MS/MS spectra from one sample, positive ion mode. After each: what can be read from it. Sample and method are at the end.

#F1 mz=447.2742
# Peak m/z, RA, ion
437.2524, 5, 
430.3250, 5, 
243.1472, 7, 
227.1141, 4, 
221.1388, 16, 
212.1380, 5, 
199.1238, 22, 
189.7793, 5, 
178.1141, 11, 
177.1119, 53, 
175.0818, 5, 
166.0912, 12, 
155.0994, 26, 
146.0943, 13, 
133.0857, 100, 
124.0801, 25, 
111.0734, 6, 
102.0670, 43, 
90.0625, 8, 
89.0597, 84, 
87.0442, 12, C4H7O2+
80.0551, 27, 
Annotation: Best ion formula, uncertain: C26H39O6+. A better scan would help confirm this. Confidence 0.80. RT 221 s.

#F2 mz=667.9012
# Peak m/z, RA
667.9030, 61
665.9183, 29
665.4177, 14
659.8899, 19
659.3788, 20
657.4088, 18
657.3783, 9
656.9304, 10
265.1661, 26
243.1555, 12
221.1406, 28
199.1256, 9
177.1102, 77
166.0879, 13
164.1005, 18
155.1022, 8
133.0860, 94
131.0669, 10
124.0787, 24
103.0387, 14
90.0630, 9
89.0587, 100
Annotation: Low-mass fragments fit 133.0860 C6H13O3+, 103.0387 C4H7O3+, 89.0587 C4H9O2+. RT 221 s.

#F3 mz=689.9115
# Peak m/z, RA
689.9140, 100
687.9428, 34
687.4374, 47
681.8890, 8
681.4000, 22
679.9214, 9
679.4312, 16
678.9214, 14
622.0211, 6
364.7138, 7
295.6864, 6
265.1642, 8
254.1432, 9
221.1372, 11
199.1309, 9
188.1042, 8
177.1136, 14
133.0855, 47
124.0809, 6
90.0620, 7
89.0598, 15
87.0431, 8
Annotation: Low-mass fragments fit 89.0598 C4H9O2+, 87.0431 C4H7O2+. RT 222 s.

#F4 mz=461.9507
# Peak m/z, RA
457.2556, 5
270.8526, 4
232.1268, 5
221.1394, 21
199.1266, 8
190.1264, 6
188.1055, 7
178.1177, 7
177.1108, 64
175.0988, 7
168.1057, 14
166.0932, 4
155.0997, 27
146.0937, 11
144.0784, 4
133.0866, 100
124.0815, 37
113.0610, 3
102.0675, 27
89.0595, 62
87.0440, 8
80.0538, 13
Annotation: Low-mass fragments fit 133.0866 C6H13O3+, 89.0595 C4H9O2+, 87.0440 C4H7O2+. RT 223 s.

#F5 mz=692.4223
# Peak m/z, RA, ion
690.9103, 11, 
689.9044, 31, 
689.8396, 9, 
689.2984, 9, 
686.9055, 12, 
656.3553, 9, 
519.2335, 9, 
501.2766, 9, 
284.1372, 8, 
265.1629, 9, C12H25O6+
243.1478, 26, 
221.1398, 42, C13H19NO2+•
177.1113, 22, C8H17O4+
158.0893, 8, 
153.0823, 9, 
134.0871, 13, 
133.0862, 100, C6H13O3+
131.0712, 9, 
124.0791, 16, 
120.0777, 9, 
89.0599, 39, C4H9O2+
87.0406, 14, 
Annotation: Best ion formula, uncertain: C34H62NO13+. Confidence 0.80. RT 224 s.

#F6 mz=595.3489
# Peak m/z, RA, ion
595.3499, 100, C33H47N4O6+ precursor
593.3394, 17, 
592.5244, 5, 
550.0288, 5, 
525.7952, 4, 
504.9514, 6, 
503.8895, 4, 
498.6049, 4, 
472.2481, 6, C30H34NO4+
471.2708, 16, C28H39O6+
470.2609, 45, C26H36N3O5+
346.1853, 11, C14H26N4O6+•
345.1786, 45, C19H25N2O4+
344.1733, 20, C22H22N3O+
343.1654, 11, C19H23N2O4+
285.1668, 9, C13H23N3O4+•
276.1223, 4, C15H18NO4+
253.1276, 4, C11H17N4O3+
182.9253, 4, 
180.0993, 7, 
176.9191, 5, 
166.0878, 17, 
Annotation: Best ion formula, uncertain: C33H47N4O6+. A better scan would help confirm this. Confidence 0.74. RT 224 s.

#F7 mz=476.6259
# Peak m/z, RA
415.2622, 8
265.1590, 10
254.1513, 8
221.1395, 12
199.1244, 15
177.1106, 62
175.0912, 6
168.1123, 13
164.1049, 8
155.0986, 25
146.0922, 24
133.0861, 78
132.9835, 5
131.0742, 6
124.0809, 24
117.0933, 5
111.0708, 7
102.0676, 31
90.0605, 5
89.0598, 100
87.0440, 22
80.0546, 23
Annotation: Low-mass fragments fit 168.1123 C8H14N3O+, 133.0861 C6H13O3+, 89.0598 C4H9O2+, 87.0440 C4H7O2+. RT 225 s.

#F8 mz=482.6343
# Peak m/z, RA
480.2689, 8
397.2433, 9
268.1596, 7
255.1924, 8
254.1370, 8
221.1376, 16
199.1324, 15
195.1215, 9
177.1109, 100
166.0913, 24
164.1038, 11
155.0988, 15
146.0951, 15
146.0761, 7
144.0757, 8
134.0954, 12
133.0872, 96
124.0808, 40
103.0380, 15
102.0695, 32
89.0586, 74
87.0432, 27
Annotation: Low-mass fragments fit 144.0757 C5H10N3O2+, 134.0954 C9H12N+, 103.0380 C4H7O3+, 89.0586 C4H9O2+, 87.0432 C4H7O2+. RT 225 s.

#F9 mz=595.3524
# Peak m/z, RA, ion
595.3505, 100, C33H47N4O6+ precursor
593.3356, 29, 
536.1634, 7, 
500.7365, 6, 
471.2625, 12, C30H35N2O3+
470.2639, 59, C26H36N3O5+
469.2574, 8, C28H37O6+
468.2485, 8, C26H34N3O5+
382.9576, 5, 
346.1854, 8, 
345.1832, 28, C24H25O2+
344.1725, 39, C19H24N2O4+•
343.1694, 14, C24H23O2+
285.1606, 9, C17H21N2O2+
281.0508, 6, C10H9N4O6+
266.1759, 6, C15H24NO3+
221.1332, 6, C17H17+
188.1079, 7, 
178.1121, 7, 
144.0815, 7, C10H10N+
103.0432, 5, 
89.0574, 6, 
Annotation: Best ion formula, uncertain: C33H47N4O6+. A better scan would help confirm this. Confidence 0.64. RT 226 s.

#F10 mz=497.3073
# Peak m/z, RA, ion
494.7636, 10, 
283.1779, 7, 
265.1629, 11, C12H25O6+
255.1369, 8, C17H19O2+
243.1512, 8, 
232.1247, 7, 
221.1364, 34, 
215.1384, 10, 
199.1239, 22, 
188.1064, 10, 
177.1124, 38, 
155.1004, 17, 
146.0952, 23, 
144.0741, 18, 
134.0877, 10, 
133.0860, 100, 
124.0817, 14, 
111.0731, 9, 
102.0695, 16, 
89.0595, 52, 
87.0445, 15, C4H7O2+
80.0555, 19, 
Annotation: Best ion formula, uncertain: C27H45O8+. A better scan would help confirm this. Confidence 0.66. RT 226 s.

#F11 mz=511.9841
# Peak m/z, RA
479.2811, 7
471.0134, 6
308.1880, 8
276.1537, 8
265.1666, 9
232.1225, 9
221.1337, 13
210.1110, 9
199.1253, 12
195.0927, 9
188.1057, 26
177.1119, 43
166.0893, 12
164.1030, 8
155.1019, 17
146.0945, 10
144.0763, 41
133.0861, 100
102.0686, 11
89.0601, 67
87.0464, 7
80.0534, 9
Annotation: Low-mass fragments fit 133.0861 C6H13O3+, 89.0601 C4H9O2+. RT 228 s.

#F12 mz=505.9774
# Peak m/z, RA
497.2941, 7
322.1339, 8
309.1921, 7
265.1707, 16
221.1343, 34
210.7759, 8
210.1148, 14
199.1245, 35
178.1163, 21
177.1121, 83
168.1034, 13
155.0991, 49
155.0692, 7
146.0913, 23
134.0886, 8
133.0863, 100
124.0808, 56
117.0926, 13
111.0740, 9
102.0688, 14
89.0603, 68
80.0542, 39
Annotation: Low-mass fragments fit 146.0913 C5H12N3O2+, 133.0863 C6H13O3+, 89.0603 C4H9O2+. RT 228 s.

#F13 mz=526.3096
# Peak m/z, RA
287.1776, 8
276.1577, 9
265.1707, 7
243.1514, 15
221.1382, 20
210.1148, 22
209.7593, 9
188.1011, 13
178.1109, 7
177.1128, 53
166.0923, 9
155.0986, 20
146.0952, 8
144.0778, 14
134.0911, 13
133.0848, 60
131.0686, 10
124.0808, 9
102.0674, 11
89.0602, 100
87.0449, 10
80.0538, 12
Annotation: Low-mass fragments fit 89.0602 C4H9O2+, 87.0449 C4H7O2+. RT 228 s.

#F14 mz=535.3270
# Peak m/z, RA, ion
533.2829, 7, 
397.2392, 5, 
327.1884, 6, 
243.1570, 9, 
221.1369, 26, 
199.1255, 36, 
188.1007, 6, 
177.1120, 57, 
175.0897, 8, 
164.1066, 14, 
155.0992, 55, 
146.0924, 14, 
144.0719, 8, 
134.0859, 6, 
133.0859, 77, 
124.0809, 26, 
111.0696, 6, 
102.0665, 14, 
90.0667, 6, 
89.0602, 100, 
87.0432, 13, C4H7O2+
80.0554, 11, 
Annotation: Best ion formula, uncertain: C30H47O8+. A better scan would help confirm this. Confidence 0.79. RT 230 s.

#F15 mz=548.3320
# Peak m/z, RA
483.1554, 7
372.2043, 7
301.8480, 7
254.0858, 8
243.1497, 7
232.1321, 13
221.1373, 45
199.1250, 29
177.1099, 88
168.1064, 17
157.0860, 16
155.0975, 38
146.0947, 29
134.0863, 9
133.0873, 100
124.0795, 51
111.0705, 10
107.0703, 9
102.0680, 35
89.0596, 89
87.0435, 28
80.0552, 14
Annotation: Low-mass fragments fit 157.0860 C8H13O3+, 107.0703 C4H11O3+, 89.0596 C4H9O2+, 87.0435 C4H7O2+. RT 231 s.

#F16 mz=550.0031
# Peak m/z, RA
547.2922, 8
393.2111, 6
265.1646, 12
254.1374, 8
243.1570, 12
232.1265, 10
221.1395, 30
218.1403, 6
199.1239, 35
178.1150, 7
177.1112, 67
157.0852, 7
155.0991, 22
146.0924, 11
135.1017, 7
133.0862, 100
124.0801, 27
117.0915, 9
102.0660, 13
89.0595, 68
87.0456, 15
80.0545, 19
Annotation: Low-mass fragments fit 135.1017 C6H15O3+, 133.0862 C6H13O3+, 117.0915 C6H13O2+, 89.0595 C4H9O2+. RT 232 s.

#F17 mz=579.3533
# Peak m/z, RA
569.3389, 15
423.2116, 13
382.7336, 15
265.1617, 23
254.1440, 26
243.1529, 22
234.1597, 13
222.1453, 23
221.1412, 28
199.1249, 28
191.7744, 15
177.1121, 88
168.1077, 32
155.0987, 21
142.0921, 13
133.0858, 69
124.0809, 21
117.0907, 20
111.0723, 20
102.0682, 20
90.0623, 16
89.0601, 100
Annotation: Best ion formula, uncertain: C32H51O9+. A better scan would help confirm this. Some main peaks are unassigned, so the spectrum may be mixed. RT 234 s.

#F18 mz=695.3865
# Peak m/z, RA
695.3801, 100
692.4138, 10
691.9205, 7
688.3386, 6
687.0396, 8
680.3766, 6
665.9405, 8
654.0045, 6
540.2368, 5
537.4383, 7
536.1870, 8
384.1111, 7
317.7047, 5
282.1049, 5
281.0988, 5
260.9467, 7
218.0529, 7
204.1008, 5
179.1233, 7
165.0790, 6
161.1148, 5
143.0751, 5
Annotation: Best ion formula, uncertain: C31H60NaO15+. This ion alone may not settle the call. RT 236 s.

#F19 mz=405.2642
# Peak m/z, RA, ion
405.2671, 17, C24H37O5+ precursor
388.2506, 33, 
387.2529, 100, C24H35O4+ (loss of H2O)
370.2383, 18, 
369.2388, 51, 
352.2356, 6, 
351.2308, 7, C24H31O2+ (loss of 3 H2O)
342.2479, 6, 
341.2444, 10, 
334.2165, 7, 
333.2242, 6, 
323.2371, 20, C23H31O+ (loss of CH6O4)
311.2168, 8, 
305.2222, 8, 
259.1315, 6, C16H19O3+
209.1225, 10, 
195.1172, 8, C15H15+
193.0493, 19, C10H9O4+
183.0533, 6, 
166.0895, 10, 
159.1147, 8, 
149.0953, 10, C10H13O+
Annotation: Composition C24H37O5+; not identified further. A better scan would help confirm this. Confidence 0.98. RT 241 s.

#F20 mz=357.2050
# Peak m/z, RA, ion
355.2647, 17, 
342.9860, 6, 
340.2047, 15, C22H28O3+•
339.1927, 100, C22H27O3+ (loss of H2O)
312.2053, 9, 
311.1997, 27, C21H27O2+ (loss of CH2O2)
293.1889, 22, C21H25O+ (loss of CH2O2 + H2O)
284.1741, 7, 
275.0162, 6, 
267.1740, 7, C19H23O+ (loss of C3H6O3)
266.1522, 7, 
265.1623, 8, 
233.1292, 6, 
225.1246, 15, 
209.1038, 6, 
177.1230, 6, 
147.0815, 6, 
141.0915, 6, C8H13O2+
135.1186, 8, 
135.0801, 9, C9H11O+
131.0824, 5, 
121.0658, 33, 
Annotation: [M+H]+ of C22H28O4; best candidate, uncertain: vamorolone, CC1CC2C3CCC4=CC(=O)C=CC4(C)C3=CCC2(C)C1(O)C(=O)CO. A better scan would help confirm this. Confidence 0.57. RT 246 s.
Candidates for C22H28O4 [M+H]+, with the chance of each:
  0.57 vamorolone, CC1CC2C3CCC4=CC(=O)C=CC4(C)C3=CCC2(C)C1(O)C(=O)CO
  0.08 CC1CC2C3CCC4=CC(=O)C=CC4(C)C34OC4CC2(C)C1C(=O)CO
  0.35 not listed

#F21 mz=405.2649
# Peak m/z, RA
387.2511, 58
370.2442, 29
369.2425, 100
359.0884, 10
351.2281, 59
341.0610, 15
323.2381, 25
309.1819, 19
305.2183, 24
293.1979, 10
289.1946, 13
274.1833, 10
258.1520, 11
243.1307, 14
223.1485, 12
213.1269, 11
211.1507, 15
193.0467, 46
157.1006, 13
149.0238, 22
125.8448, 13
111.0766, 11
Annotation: C24H37O5+; most likely C24H36O5 as [M+H]+. No structure assigned. RT 249 s.

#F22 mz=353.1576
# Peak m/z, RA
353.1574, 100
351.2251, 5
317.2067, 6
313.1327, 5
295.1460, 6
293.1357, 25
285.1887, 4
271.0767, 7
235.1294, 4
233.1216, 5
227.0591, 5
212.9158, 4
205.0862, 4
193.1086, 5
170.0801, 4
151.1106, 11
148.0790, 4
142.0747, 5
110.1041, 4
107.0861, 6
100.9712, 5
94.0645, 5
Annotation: Best ion formula, uncertain: C16H26NaO7+. RT 252 s.

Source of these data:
Organism or sample type: Homo sapiens
MS platform: maXis
Study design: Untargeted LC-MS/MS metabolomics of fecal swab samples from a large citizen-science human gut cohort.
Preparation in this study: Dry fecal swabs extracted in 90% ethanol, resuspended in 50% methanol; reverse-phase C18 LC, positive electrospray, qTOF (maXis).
Clinical group: unhealthy (not otherwise specified)
Extract: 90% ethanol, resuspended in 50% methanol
Material: feces
Data set: AmericanGut3K dataset
MassIVE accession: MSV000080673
